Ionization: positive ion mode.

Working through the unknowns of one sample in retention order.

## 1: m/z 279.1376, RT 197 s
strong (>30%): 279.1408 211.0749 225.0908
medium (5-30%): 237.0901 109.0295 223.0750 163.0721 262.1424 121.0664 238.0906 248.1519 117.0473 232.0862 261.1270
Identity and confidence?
Losses from the precursor: H2O to 261.1270, C3H6 to 237.0901, C4H8 to 223.0750, C5H8 to 211.0749. Candidate ion formulas, none certain: C19H19O2+ 0.78; C11H23N2O4S+ 0.14. Under C19H19O2+: fragment formulas: 261.1270 C19H17O+, 237.0901 C16H13O2+, 225.0908 C15H13O2+, 223.0750 C15H11O2+, 211.0749 C14H11O2+. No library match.

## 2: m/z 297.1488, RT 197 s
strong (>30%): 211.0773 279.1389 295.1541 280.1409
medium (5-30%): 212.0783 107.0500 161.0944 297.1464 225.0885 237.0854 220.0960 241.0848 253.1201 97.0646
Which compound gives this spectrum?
The ion is C19H21O3+. This scan alone may not settle the call.

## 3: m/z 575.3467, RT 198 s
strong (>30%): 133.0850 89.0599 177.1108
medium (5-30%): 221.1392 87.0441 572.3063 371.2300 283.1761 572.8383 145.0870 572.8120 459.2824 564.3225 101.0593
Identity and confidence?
Small ions: 89.0599 C4H9O2+, 87.0441 C4H7O2+. Possible markers: 89.0599 (polyethylene glycol unit). No formula scored well. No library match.

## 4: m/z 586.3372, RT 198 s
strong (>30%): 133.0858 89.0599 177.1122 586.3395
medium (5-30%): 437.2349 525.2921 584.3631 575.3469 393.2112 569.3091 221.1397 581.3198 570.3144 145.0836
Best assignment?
Losses from the precursor: NH3 to 569.3091. Small ions: 133.0858 C6H13O3+, 89.0599 C4H9O2+. Possible markers: 133.0858 (polyethylene glycol unit), 89.0599 (polyethylene glycol unit). No formula scored well. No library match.

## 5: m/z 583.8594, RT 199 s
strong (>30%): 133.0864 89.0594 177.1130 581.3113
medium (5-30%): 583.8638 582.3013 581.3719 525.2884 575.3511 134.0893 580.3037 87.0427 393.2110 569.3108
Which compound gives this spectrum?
Small ions: 133.0864 C6H13O3+, 89.0594 C4H9O2+. Possible markers: 133.0864 (polyethylene glycol unit), 89.0594 (polyethylene glycol unit). No formula scored well. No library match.

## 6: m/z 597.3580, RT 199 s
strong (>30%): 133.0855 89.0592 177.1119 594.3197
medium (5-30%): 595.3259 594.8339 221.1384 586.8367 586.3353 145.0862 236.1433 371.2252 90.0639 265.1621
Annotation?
Small ions: 145.0862 C7H13O3+, 89.0592 C4H9O2+. Possible markers: 89.0592 (polyethylene glycol unit). No formula scored well. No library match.

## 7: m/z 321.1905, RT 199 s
strong (>30%): 215.1276 [C11H19O4+] 303.1789 [C15H27O6+ (loss of H2O)]
medium (5-30%): 216.1328 304.1844
weak (<5%): 125.0948 319.1508 97.1010 [C7H13+] 197.1158 259.1520 319.2202 189.1123 151.0709 133.0844 305.1821
What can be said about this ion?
Ion formula probably C15H29O7+. This ion alone may not settle the call. Estimated probability 0.77.

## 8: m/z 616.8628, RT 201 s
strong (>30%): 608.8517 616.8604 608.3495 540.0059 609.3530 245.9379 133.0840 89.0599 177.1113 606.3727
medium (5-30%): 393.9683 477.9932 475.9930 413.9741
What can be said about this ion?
Reads as inorganic or metal-containing ion. This scan alone may not settle the call. Estimated probability 0.78.

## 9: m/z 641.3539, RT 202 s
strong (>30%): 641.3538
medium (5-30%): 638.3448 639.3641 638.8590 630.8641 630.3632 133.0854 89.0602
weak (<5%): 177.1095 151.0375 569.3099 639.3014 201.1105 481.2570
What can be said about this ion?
Small ions: 89.0602 C4H9O2+. Possible markers: 89.0602 (polyethylene glycol unit). No formula scored well. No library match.

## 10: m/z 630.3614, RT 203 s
strong (>30%): 89.0600 133.0875 221.1375
medium (5-30%): 630.3588 [precursor] 481.2660 177.1129 569.3144 619.3799 139.0731 [C6H12NaO2+] 87.0443 [C4H7O2+] 232.1343 564.3536 [C31H50NO8+ (loss of C2H3NaO)] 321.1692 [C18H25O5+] 627.3331
Annotation?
Ion formula probably C33H53NNaO9+. Estimated probability 0.59.

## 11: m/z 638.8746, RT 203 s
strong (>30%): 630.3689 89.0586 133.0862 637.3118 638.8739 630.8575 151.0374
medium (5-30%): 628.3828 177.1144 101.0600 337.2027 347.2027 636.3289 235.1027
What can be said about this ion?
Small ions: 133.0862 C6H13O3+, 101.0600 C5H9O2+. Possible markers: 133.0862 (polyethylene glycol unit). No formula scored well. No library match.

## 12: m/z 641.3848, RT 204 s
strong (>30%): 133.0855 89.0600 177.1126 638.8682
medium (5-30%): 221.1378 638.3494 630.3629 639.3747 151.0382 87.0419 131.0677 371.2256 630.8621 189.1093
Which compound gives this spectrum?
Small ions: 133.0855 C6H13O3+, 89.0600 C4H9O2+. Possible markers: 133.0855 (polyethylene glycol unit), 89.0600 (polyethylene glycol unit). No formula scored well. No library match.

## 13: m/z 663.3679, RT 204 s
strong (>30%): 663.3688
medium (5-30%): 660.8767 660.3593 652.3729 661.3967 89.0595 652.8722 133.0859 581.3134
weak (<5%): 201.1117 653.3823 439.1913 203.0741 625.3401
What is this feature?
Ion formula probably C34H56NaO11+. This ion alone may not settle the call.

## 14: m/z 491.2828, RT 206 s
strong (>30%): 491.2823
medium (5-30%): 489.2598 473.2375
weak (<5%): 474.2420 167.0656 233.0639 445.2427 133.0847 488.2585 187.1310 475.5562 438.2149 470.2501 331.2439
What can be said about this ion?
No formula scored well. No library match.

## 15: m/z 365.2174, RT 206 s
strong (>30%): 215.1272 [C11H19O4+] 347.2060 [C17H31O7+ (loss of H2O)]
medium (5-30%): 216.1308 259.1537 [C13H23O5+]
weak (<5%): 249.1088 195.1210 348.1996 303.1798 363.1796 125.0955 291.1555 99.0421 167.0677 305.1516
Annotation?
Ion formula probably C17H33O8+. This ion alone may not settle the call. Estimated probability 0.88.

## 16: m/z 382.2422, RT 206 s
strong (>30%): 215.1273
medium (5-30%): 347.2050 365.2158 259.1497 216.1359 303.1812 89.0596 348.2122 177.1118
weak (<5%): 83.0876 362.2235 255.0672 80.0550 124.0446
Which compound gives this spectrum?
C17H36NO8+; most likely C17H32O8 as [M+NH4]+. No structure assigned. Much of the strong signal is not assigned to this ion.

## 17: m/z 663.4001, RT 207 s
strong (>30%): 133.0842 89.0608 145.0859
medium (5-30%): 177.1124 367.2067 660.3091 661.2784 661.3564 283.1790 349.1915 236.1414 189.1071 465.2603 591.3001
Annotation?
Ion formula probably C30H63O13S+. This scan alone may not settle the call.

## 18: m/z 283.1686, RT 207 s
strong (>30%): 107.0489 [C7H7O+]
medium (5-30%): 189.1271 [C13H17O+ (loss of C6H6O)] 147.0805 [C10H11O+] 108.0508 267.1905 222.0790 133.0649 [C9H9O+]
weak (<5%): 148.0831 265.1574 177.0927 190.1302 109.0604 121.0639 141.0528
Identity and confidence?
The ion is C19H23O2+. This scan alone may not settle the call. Estimated probability 0.92.

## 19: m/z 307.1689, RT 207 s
strong (>30%): 131.0483 [C9H7O+] 307.1676 [precursor] 173.0953 [C12H13O+] 107.0496 [C7H7O+]
medium (5-30%): 213.1319 147.0764 159.0836 132.0503 233.1541 133.0606 187.1164 181.0847 119.0801 211.1348
What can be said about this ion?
Ion formula probably C21H23O2+. Estimated probability 0.59.

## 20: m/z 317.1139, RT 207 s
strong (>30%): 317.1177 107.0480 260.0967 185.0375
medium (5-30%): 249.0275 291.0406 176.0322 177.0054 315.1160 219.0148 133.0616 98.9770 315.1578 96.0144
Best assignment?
No formula scored well. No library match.

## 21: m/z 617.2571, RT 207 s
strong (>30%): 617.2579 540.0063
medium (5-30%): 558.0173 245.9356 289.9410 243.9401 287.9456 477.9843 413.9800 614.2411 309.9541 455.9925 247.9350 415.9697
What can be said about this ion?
Ion formula probably C30H42NaO12+. This scan alone may not settle the call. Much of the strong signal is not assigned to this ion.

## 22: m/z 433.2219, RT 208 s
strong (>30%): 307.1679 [C21H23O2+] 107.0479 131.0492 [C9H7O+] 349.1820 361.1772
medium (5-30%): 187.1100 308.1682 379.1910 [C24H27O4+ (loss of 3 H2O)] 431.2215 433.2203 [precursor] 173.0963 [C12H13O+] 133.0649 [C9H9O+] 183.0818 362.1825
What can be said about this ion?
C24H33O7+; most likely C24H32O7 as [M+H]+. No structure assigned. This scan alone may not settle the call. Estimated probability 0.77.

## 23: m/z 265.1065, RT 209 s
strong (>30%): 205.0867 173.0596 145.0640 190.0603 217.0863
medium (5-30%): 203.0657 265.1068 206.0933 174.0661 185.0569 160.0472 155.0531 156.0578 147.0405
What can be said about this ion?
The ion is C14H17O5+. This scan alone may not settle the call.

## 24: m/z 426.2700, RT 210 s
strong (>30%): 215.1280 [C11H19O4+] 391.2321 [C19H35O8+ (loss of H2O + NH3)]
medium (5-30%): 409.2457 216.1315 259.1502 426.2664 [precursor]
weak (<5%): 303.1854 347.2050 424.2424 392.2329 89.0595 197.1157 133.0862 411.2484
Which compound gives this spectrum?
C19H40NO9+; most likely C19H36O9 as [M+NH4]+. No structure assigned. This scan alone may not settle the call. Estimated probability 0.83.
Structure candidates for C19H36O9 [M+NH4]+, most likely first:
- O=C(O)CCCCCCCC(=O)OCCOCCOCCOCCOCCO (in silico) (0.16)
- something else (0.84)

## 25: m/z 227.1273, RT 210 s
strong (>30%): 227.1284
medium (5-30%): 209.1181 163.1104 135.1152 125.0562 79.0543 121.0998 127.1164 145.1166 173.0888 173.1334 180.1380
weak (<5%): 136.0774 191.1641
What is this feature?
Ion formula probably C12H19O4+.

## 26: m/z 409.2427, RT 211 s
strong (>30%): 215.1271 [C11H19O4+] 391.2317 [C19H35O8+ (loss of H2O)]
medium (5-30%): 407.2028 216.1301 259.1512
weak (<5%): 251.1248 89.0569 392.2387 303.1813 197.1171 125.0953 347.2023 97.1036 239.1470
Annotation?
Tentatively C#CCOCCOCCOCCOCCOCCOCCOCCOCCO or a related isomer (C19H36O9, [M+H]+). This scan alone may not settle the call. Estimated probability 0.51.
Structure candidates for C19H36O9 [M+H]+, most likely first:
- C#CCOCCOCCOCCOCCOCCOCCOCCOCCO (0.31)
- CC(C)=CC(=O)OCCOCCOCCOCCOCCOCCOCCO (0.04)
- something else (0.65)

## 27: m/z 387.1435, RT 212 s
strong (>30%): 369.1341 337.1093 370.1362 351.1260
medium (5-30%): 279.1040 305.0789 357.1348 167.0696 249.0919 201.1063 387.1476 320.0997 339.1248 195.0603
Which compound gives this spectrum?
Ion formula probably C21H23O7+. This scan alone may not settle the call.

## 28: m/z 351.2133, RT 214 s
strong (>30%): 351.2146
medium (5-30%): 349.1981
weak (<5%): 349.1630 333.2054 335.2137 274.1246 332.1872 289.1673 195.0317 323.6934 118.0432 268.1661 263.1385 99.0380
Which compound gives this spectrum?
Ion formula probably C18H32NaO5+. This scan alone may not settle the call.

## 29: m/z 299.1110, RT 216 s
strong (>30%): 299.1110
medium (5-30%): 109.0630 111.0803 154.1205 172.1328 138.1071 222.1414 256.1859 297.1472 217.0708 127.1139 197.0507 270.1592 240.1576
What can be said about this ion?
Ion formula probably C12H20NaO7+. This scan alone may not settle the call.
